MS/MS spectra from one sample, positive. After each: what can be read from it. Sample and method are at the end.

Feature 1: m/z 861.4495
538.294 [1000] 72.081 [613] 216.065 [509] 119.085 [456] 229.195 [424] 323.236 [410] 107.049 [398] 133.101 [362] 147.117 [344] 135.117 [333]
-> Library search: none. No confident formula. Low-mass fragments fit 147.117 C11H15+, 135.117 C10H15+, 133.101 C10H13+, 119.085 C9H11+, 107.049 C7H7O+, 72.081 C4H10N+. Eluted at 7.3 min.

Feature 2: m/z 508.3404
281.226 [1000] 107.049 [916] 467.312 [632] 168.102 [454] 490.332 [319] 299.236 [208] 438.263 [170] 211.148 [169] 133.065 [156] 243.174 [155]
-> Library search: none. No confident formula. Low-mass fragments fit 107.049 C7H7O+. Eluted at 7.3 min.

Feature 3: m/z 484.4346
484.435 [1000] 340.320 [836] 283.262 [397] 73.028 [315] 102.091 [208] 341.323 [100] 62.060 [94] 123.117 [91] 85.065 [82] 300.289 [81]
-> Best ion formula, uncertain: C29H58NO4+. Confidence 0.88. Eluted at 7.3 min.
Peak assignments: 62.060 = C2H8NO+; 73.028 = C3H5O2+; 85.065 = C5H9O+; 102.091 = C5H12NO+; 123.117 = C9H15+; 283.262 = C18H35O2+; 300.289 = C18H38NO2+ (loss of C11H20O2); 340.320 = C21H42NO2+ (loss of C8H16O2); 484.435 = C29H58NO4+ (precursor)

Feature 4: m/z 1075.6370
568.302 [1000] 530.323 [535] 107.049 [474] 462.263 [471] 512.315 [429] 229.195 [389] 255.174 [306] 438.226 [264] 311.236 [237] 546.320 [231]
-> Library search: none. No confident formula. Low-mass fragments fit 107.049 C7H7O+. Eluted at 7.3 min.

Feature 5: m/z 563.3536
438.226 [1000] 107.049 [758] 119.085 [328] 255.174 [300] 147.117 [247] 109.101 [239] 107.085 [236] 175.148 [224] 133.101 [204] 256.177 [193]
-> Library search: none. No confident formula. Low-mass fragments fit 147.117 C11H15+, 133.101 C10H13+, 119.085 C9H11+, 109.101 C8H13+, 107.085 C8H11+, 107.049 C7H7O+. Eluted at 7.3 min.

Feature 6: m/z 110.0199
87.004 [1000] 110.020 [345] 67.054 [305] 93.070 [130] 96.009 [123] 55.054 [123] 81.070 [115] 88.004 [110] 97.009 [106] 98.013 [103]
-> Probably not a sample metabolite as such: magnesium adduct ion, MgC2H4N3O+. A better scan would help confirm this. Confidence 0.89. Eluted at 7.3 min.

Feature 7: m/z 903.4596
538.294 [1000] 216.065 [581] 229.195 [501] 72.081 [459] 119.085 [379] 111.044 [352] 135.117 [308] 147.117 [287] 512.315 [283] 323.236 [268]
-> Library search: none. No confident formula. Low-mass fragments fit 147.117 C11H15+, 135.117 C10H15+, 119.085 C9H11+, 111.044 C6H7O2+, 72.081 C4H10N+. Eluted at 7.4 min.

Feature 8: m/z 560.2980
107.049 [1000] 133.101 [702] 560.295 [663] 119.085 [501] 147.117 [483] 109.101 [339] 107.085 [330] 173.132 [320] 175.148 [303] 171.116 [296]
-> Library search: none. Ranked ion formulas (unconfirmed): C27H47NO9P+ (100% of fragment height). Top candidate: [M+H]+ of C27H46NO9P. Under C27H47NO9P+: main product ions: 175.148 C13H19+, 173.132 C13H17+, 171.116 C13H15+, 147.117 C11H15+, 133.101 C10H13+, 119.085 C9H11+, 109.101 C8H13+, 107.085 C8H11+, 107.049 C7H7O+. Eluted at 7.4 min.

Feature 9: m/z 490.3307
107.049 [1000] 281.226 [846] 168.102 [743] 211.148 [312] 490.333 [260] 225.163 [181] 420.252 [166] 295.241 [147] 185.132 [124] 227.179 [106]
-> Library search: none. Ranked ion formulas (unconfirmed): C32H44NO3+ (93% of fragment height). Top candidate: [M+H]+ of C32H43NO3. Under C32H44NO3+: assigned ions: 420.252 C27H34NO3+, 295.241 C22H31+, 281.226 C21H29+, 227.179 C17H23+, 225.163 C17H21+, 211.148 C16H19+, 185.132 C14H17+, 168.102 C9H14NO2+, 107.049 C7H7O+. Eluted at 7.4 min.

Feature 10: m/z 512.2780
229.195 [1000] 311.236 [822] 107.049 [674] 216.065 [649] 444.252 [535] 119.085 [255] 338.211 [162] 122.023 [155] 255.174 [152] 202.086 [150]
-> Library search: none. Ranked ion formulas (unconfirmed): C33H38NO4+ (93% of fragment height). Under C33H38NO4+: fragment formulas: 444.252 C29H34NO3+, 338.211 C22H28NO2+, 311.236 C22H31O+, 255.174 C18H23O+, 229.195 C17H25+, 216.065 C12H10NO3+, 202.086 C12H12NO2+, 122.023 C6H4NO2+, 119.085 C9H11+, 107.049 C7H7O+. Eluted at 7.4 min.

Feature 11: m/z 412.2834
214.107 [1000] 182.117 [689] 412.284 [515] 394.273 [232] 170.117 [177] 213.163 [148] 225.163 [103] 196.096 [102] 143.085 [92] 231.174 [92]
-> Composition C26H38NO3+; not identified further. Confidence 0.99. Eluted at 7.4 min.
Peak assignments: 143.085 = C11H11+; 170.117 = C9H16NO2+; 182.117 = C10H16NO2+; 196.096 = C10H14NO3+; 213.163 = C16H21+ (loss of C10H17NO3); 225.163 = C17H21+ (loss of C9H17NO3); 231.174 = C16H23O+ (loss of C10H15NO2); 394.273 = C26H36NO2+ (loss of H2O); 412.284 = C26H38NO3+ (precursor)

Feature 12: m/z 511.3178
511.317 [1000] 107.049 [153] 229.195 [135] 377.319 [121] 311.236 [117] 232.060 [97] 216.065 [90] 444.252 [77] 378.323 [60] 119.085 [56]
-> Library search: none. Ranked ion formulas (unconfirmed): C27H47N2O5S+ (90% of fragment height). Low-mass fragments fit 119.085 C9H11+, 107.049 C7H7O+. Eluted at 7.4 min.

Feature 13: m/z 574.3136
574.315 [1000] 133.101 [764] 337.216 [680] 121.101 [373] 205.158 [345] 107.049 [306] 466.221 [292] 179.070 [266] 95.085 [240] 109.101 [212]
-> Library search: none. Ranked ion formulas (unconfirmed): C35H44NO6+ (100% of fragment height). Low-mass fragments fit 133.101 C10H13+, 109.101 C8H13+, 107.049 C7H7O+, 95.085 C7H11+. Eluted at 7.4 min.

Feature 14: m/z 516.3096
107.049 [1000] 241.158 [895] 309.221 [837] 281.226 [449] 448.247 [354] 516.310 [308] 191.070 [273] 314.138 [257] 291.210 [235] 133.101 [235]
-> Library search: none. Ranked ion formulas (unconfirmed): C33H42NO4+ (96% of fragment height); C25H46N3O6S+ (96% of fragment height). Under C33H42NO4+: fragment formulas: 448.247 C28H34NO4+, 314.138 C18H20NO4+, 309.221 C22H29O+, 291.210 C22H27+, 281.226 C21H29+, 241.158 C17H21O+, 191.070 C11H11O3+, 133.101 C10H13+, 107.049 C7H7O+. Mass differences fit C5H8 to 448.247. Eluted at 7.4 min.

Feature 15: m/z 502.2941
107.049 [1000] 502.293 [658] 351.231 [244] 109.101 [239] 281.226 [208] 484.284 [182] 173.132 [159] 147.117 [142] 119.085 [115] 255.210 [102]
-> C32H40NO4+; most likely C32H39NO4 as [M+H]+. No structure assigned. Confidence 0.84. Eluted at 7.4 min.
Peak assignments: 107.049 = C7H7O+; 109.101 = C8H13+; 119.085 = C9H11+; 147.117 = C11H15+; 173.132 = C13H17+; 255.210 = C19H27+; 281.226 = C21H29+; 351.231 = C24H31O2+ (loss of C8H9NO2); 484.284 = C32H38NO3+ (loss of H2O); 502.293 = C32H40NO4+ (precursor)

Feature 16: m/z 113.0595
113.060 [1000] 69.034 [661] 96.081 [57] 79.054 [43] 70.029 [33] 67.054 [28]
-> Tentatively (Hydroxyethyl)methacrylate, C=C(C)C(=O)OCCO (C6H10O3, [M+H-H2O]+). Confidence 0.67. Eluted at 7.5 min.
Peak assignments: 67.054 = C5H7+ (loss of CH2O2); 69.034 = C4H5O+ (loss of C2H4O); 113.060 = C6H9O2+ (precursor)
Possible structures for C6H10O3 [M+H-H2O]+ (probability): (Hydroxyethyl)methacrylate, C=C(C)C(=O)OCCO 0.67; something else 0.33

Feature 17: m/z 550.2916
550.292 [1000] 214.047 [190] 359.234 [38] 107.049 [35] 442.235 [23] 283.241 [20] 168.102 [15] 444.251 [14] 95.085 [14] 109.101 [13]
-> Best ion formula, uncertain: C34H41NNaO4+. Another ion of the same compound would help confirm this. Confidence 0.77. Eluted at 7.5 min.
Peak assignments: 95.085 = C7H11+; 107.049 = C7H7O+; 109.101 = C8H13+; 168.102 = C9H14NO2+; 214.047 = C10H9NNaO3+; 283.241 = C21H31+; 359.234 = C24H32NaO+ (loss of C10H9NO3); 442.235 = C27H33NNaO3+ (loss of C7H8O); 444.251 = C27H35NNaO3+ (loss of C7H6O); 550.292 = C34H41NNaO4+ (precursor)

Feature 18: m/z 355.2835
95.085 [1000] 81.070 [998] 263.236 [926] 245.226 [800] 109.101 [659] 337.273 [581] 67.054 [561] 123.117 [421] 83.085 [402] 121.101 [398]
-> C21H39O4+; most likely C21H38O4 as [M+H]+. No structure assigned. Confidence 0.97. Eluted at 7.5 min.
Peak assignments: 67.054 = C5H7+; 81.070 = C6H9+; 83.085 = C6H11+; 95.085 = C7H11+; 109.101 = C8H13+; 123.117 = C9H15+; 245.226 = C18H29+ (loss of C3H10O4); 263.236 = C18H31O+ (loss of C3H8O3); 337.273 = C21H37O3+ (loss of H2O)

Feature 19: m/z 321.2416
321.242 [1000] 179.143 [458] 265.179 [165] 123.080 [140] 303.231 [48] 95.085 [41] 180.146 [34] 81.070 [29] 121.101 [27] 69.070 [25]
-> Tentatively the lipid FA 20:4;O (C20H32O3, [M+H]+). Confidence 0.53. Eluted at 7.5 min.
Peak assignments: 69.070 = C5H9+; 81.070 = C6H9+; 95.085 = C7H11+; 123.080 = C8H11O+ (loss of C12H22O2); 179.143 = C12H19O+ (loss of C8H14O2); 265.179 = C16H25O3+ (loss of C4H8); 303.231 = C20H31O2+ (loss of H2O); 321.242 = C20H33O3+ (precursor)

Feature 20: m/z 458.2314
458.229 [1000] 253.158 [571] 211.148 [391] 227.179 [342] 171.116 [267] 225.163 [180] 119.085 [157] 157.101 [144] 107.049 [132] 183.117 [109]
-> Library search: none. Ranked ion formulas (unconfirmed): C29H32NO4+ (93% of fragment height); C21H36N3O6S+ (97% of fragment height). Top candidate: [M+H]+ of C29H31NO4. Under C29H32NO4+: fragments: 253.158 C18H21O+, 227.179 C17H23+, 225.163 C17H21+, 211.148 C16H19+, 183.117 C14H15+, 171.116 C13H15+, 157.101 C12H13+, 119.085 C9H11+, 107.049 C7H7O+. Eluted at 7.5 min.

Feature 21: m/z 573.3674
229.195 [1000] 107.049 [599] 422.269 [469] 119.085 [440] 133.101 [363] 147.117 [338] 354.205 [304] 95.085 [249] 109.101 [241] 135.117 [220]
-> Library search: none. Ranked ion formulas (unconfirmed): C36H49N2O4+ (100% of fragment height). Low-mass fragments fit 147.117 C11H15+, 135.117 C10H15+, 133.101 C10H13+, 119.085 C9H11+, 109.101 C8H13+, 107.049 C7H7O+, 95.085 C7H11+. Eluted at 7.5 min.

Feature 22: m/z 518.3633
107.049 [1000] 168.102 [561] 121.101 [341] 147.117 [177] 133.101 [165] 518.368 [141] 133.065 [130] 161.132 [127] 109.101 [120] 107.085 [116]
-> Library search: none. Ranked ion formulas (unconfirmed): C34H48NO3+ (100% of fragment height). Low-mass fragments fit 161.132 C12H17+, 147.117 C11H15+, 133.101 C10H13+, 109.101 C8H13+, 107.085 C8H11+, 107.049 C7H7O+. Eluted at 7.6 min.

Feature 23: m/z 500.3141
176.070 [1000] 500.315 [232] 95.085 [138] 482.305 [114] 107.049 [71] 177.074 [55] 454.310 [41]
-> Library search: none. Ranked ion formulas (unconfirmed): C33H42NO3+ (91% of fragment height); C25H46N3O5S+ (96% of fragment height). Under C33H42NO3+: fragment formulas: 482.305 C33H40NO2+, 454.310 C32H40NO+, 176.070 C10H10NO2+, 107.049 C7H7O+, 95.085 C7H11+. Mass differences fit H2O to 482.305. Eluted at 7.6 min.

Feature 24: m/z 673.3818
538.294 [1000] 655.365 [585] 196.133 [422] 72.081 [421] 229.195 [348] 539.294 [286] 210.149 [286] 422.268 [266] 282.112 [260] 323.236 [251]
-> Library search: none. No confident formula. Low-mass fragments fit 72.081 C4H10N+. Eluted at 7.6 min.

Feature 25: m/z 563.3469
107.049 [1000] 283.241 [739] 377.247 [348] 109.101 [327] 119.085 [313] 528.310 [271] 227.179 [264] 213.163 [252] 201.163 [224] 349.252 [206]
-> C34H47N2O5+; most likely C34H43NO5 as [M+NH4]+. No structure assigned. Confidence 0.81. Eluted at 7.6 min.
Peak assignments: 107.049 = C7H7O+; 109.101 = C8H13+; 119.085 = C9H11+; 201.163 = C15H21+; 213.163 = C16H21+; 227.179 = C17H23+; 283.241 = C21H31+; 349.252 = C25H33O+; 377.247 = C26H33O2+ (loss of C8H14N2O3); 528.310 = C34H42NO4+ (loss of H2O + NH3)

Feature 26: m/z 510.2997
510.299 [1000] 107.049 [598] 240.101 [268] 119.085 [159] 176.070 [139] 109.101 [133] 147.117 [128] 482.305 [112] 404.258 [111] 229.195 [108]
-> Best ion formula, uncertain: C34H40NO3+. Another ion of the same compound would help confirm this. Confidence 0.59. Eluted at 7.6 min.
Peak assignments: 107.049 = C7H7O+; 109.101 = C8H13+; 119.085 = C9H11+; 147.117 = C11H15+; 176.070 = C10H10NO2+; 229.195 = C17H25+; 240.101 = C15H14NO2+; 404.258 = C27H34NO2+ (loss of C7H6O); 482.305 = C33H40NO2+ (loss of CO); 510.299 = C34H40NO3+ (precursor)

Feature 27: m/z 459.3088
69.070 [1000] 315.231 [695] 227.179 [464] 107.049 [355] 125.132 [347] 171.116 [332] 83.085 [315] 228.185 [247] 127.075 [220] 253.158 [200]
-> C28H43O5+; most likely C28H42O5 as [M+H]+. No structure assigned. Confidence 0.84. Eluted at 7.6 min.
Peak assignments: 69.070 = C5H9+; 83.085 = C6H11+; 107.049 = C7H7O+; 125.132 = C9H17+; 127.075 = C7H11O2+; 171.116 = C13H15+; 227.179 = C17H23+; 253.158 = C18H21O+; 315.231 = C21H31O2+ (loss of C7H12O3)
Possible structures for C28H42O5 [M+H]+ (probability): Chaxine B, CC(C)C(C)C=CC(C)C1CCC2C(=CC(=O)OC3(C)CCC(O)CC3=O)C(=O)CCC21C 0.13; CC(C)C(C)C=CC(C)C1CCC2C(=CC(=O)OC3CCC(C)(O)C(=O)C3)C(=O)CCC21C 0.05; CC(C)C(C)C=CC(C)C1CCC2=C3C4(O)OC56CC(O)CCC5(C)C3(CCC21C)OC4O6 0.03; something else 0.79

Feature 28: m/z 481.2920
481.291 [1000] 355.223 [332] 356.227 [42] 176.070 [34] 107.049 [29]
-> C28H42NaO5+; most likely C28H42O5 as [M+Na]+. No structure assigned. Likely class: Prenol lipids. Confidence 0.80. Eluted at 7.6 min.
Peak assignments: 107.049 = C7H7O+; 355.223 = C21H32NaO3+ (loss of C7H10O2); 481.291 = C28H42NaO5+ (precursor)
Possible structures for C28H42O5 [M+Na]+ (probability): Chaxine B, CC(C)C(C)C=CC(C)C1CCC2C(=CC(=O)OC3(C)CCC(O)CC3=O)C(=O)CCC21C 0.30; CC(C)C(C)C=CC(C)C1CCC2C(=CC(=O)OC3CCC(C)(O)C(=O)C3)C(=O)CCC21C 0.05; something else 0.65

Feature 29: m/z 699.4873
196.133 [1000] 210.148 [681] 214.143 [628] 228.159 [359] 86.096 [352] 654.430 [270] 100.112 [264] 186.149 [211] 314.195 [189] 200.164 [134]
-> Best ion formula, uncertain: C36H67N4O9+. Confidence 0.57. Eluted at 7.6 min.
Peak assignments: 86.096 = C5H12N+; 100.112 = C6H14N+; 186.149 = C10H20NO2+; 196.133 = C11H18NO2+; 200.164 = C11H22NO2+; 210.148 = C12H20NO2+; 214.143 = C11H20NO3+; 228.159 = C12H22NO3+; 314.195 = C16H28NO5+; 654.430 = C34H60N3O9+ (loss of C2H7N)

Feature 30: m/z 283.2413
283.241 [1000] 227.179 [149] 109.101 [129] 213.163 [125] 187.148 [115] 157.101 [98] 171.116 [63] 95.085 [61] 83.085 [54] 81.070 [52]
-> Best ion formula, uncertain: C21H31+. Confidence 0.77. Eluted at 7.6 min.
Peak assignments: 81.070 = C6H9+; 83.085 = C6H11+; 95.085 = C7H11+ (loss of C14H20); 109.101 = C8H13+ (loss of C13H18); 157.101 = C12H13+ (loss of C9H18); 171.116 = C13H15+ (loss of C8H16); 187.148 = C14H19+ (loss of C7H12); 213.163 = C16H21+ (loss of C5H10); 227.179 = C17H23+ (loss of C4H8); 283.241 = C21H31+ (precursor)

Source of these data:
Sample origin: Alternaria
Acquired on: Q Exactive
Preparation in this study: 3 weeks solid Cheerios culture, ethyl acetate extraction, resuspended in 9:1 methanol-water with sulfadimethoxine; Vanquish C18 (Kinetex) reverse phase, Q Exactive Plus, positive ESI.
Material: fungal culture extract
Time: 3 weeks
Method: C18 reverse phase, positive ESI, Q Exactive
Extract: ethyl acetate
Study: Chemical and Genetic Fungal Diversity
Repository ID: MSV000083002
